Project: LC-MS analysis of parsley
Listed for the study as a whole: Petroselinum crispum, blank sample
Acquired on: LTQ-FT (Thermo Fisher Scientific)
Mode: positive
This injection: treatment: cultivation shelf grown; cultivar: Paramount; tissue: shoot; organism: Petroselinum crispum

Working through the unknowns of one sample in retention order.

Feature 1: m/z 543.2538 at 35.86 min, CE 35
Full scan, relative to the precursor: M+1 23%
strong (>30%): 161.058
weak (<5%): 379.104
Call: Tentative formulas, best first: C28H40NaO9+ (59% of fragment height).

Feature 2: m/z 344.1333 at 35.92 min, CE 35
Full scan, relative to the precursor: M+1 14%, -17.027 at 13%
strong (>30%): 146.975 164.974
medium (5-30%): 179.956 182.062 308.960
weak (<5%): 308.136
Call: Composition C15H22NO8+; not identified further. This scan alone may not settle the call. Some main peaks are unassigned, so the spectrum may be mixed.

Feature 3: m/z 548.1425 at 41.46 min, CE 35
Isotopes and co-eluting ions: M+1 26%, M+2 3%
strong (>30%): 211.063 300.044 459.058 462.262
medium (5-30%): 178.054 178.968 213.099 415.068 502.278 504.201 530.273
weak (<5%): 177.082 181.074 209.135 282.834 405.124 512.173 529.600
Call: Unknown.

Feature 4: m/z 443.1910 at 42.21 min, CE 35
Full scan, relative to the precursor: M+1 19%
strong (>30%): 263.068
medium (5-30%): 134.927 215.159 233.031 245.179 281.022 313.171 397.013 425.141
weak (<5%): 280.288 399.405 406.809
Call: Unassigned.

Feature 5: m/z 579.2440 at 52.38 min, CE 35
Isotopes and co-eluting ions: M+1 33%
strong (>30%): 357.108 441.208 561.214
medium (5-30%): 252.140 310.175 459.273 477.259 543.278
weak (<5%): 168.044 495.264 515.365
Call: Not annotated.

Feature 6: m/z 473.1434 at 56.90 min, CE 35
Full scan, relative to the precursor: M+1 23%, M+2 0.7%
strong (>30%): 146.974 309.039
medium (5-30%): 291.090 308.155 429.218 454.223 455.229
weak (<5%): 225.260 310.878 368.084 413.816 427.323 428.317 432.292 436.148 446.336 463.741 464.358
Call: Unknown.

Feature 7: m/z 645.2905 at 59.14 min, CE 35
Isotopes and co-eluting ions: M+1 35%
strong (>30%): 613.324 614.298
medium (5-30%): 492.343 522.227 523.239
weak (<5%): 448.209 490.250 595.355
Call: Not annotated.

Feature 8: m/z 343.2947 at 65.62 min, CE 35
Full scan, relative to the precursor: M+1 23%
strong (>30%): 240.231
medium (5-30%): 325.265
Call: Best ion formula, uncertain: C19H39N2O3+. This scan alone may not settle the call.
